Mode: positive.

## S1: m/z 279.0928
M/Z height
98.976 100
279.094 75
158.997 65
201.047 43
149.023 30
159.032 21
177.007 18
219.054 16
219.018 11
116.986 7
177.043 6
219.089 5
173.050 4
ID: Composition C18H16OP+; not identified further. Some main peaks are unassigned, so the spectrum may be mixed. tR 4.6 min.

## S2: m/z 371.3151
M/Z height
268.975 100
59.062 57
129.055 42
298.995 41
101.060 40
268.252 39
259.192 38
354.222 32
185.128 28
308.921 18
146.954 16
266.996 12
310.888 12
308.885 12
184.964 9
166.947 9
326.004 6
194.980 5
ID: Ion formula probably C22H43O4+. The call may need more than this one scan. tR 1.0 min.

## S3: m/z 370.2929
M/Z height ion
227.128 100 C12H19O4+
370.295 58 precursor
121.063 27
165.088 17
353.263 16
335.299 11
89.065 7
353.217 7
183.098 6
71.084 6
133.092 5
209.117 5
85.105 4
317.244 4
ID: Likely formula C21H36O4 ([M+NH4]+, ion C21H40NO4+). This scan alone may not settle the call. (p = 0.80). tR 1.7 min.
Chance of each structure for C21H36O4 [M+NH4]+: CCCCCCC(C)(C)c1ccc(OCCOCCOCCO)cc1: 0.27; something else: 0.73

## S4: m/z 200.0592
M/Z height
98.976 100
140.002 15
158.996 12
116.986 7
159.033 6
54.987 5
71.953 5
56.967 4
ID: Likely calcium adduct ion: CaC7H14NO3+. (p = 0.58). tR 1.0 min.

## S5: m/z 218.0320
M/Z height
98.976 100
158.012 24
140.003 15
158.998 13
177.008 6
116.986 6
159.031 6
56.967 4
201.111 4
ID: Likely calcium adduct ion: CaC6H12NO5+. (p = 0.62). tR 4.4 min.

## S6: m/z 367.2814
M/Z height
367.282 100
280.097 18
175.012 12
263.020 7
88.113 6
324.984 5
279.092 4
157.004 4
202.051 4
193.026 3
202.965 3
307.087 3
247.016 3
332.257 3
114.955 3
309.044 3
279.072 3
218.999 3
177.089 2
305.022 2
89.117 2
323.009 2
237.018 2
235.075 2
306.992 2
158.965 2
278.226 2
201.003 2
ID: Ion formula probably C20H40NaO4+. This ion alone may not settle the call. tR 3.3 min.

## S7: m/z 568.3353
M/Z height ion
568.337 100 precursor
550.328 15 C30H49NO6P+ (loss of H2O)
184.074 14 C5H15NO4P+
419.927 6
124.999 5 C2H6O4P+
104.102 3
60.085 3
508.045 3
443.919 3
403.956 3
357.074 1
347.956 1
ID: Likely the lipid LPC 22:6 (C30H50NO7P, [M+H]+). (p = 0.72). tR 1.4 min.

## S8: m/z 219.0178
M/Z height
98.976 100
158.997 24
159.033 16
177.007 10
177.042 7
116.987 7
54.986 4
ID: Reads as metal adduct ion. (p = 0.66). tR 0.9 min.

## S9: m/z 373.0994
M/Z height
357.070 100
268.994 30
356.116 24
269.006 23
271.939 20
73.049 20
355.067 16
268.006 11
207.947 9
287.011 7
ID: Tentative formulas, best first: C22H17N2O2S+ (score 0.15, explains 48%); C16H18N2NaO7+ (score 0.08, explains 48%). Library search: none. tR 3.1 min.

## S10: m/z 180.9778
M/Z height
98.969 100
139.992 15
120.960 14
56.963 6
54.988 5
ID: Reads as inorganic or metal-containing ion. (p = 0.80). tR 0.4 min.

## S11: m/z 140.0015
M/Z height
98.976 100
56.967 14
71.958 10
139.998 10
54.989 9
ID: Reads as inorganic or metal-containing ion. (p = 0.80). tR 0.9 min.

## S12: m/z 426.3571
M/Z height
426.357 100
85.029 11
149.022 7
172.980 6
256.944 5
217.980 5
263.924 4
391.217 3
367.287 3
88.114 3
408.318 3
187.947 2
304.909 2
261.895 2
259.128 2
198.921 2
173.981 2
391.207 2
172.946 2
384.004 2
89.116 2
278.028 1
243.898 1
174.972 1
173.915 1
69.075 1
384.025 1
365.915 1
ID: Ion formula probably C25H48NO4+. tR 1.8 min.

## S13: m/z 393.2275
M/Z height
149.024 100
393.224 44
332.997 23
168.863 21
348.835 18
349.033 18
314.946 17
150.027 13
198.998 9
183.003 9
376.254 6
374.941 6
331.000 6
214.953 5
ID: Ion formula probably C22H33O6+. This scan alone may not settle the call. tR 0.9 min.

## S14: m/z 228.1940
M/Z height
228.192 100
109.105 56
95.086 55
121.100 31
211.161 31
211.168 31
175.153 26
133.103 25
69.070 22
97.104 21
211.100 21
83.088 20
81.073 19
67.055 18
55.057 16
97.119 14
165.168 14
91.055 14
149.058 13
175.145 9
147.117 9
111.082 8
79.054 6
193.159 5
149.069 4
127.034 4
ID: Precursor loses NH3 to 211.168. Small ions: 69.070 C5H9+. No formula scored well. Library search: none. tR 4.5 min.

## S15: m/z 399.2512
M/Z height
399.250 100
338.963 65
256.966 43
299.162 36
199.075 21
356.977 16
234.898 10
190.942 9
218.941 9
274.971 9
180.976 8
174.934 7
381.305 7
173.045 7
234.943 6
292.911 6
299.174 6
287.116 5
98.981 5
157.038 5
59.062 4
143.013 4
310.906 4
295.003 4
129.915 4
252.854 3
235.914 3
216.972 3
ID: Composition C18H40O7P+; not identified further. tR 4.4 min.

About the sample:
Run type: pooled QC
Title: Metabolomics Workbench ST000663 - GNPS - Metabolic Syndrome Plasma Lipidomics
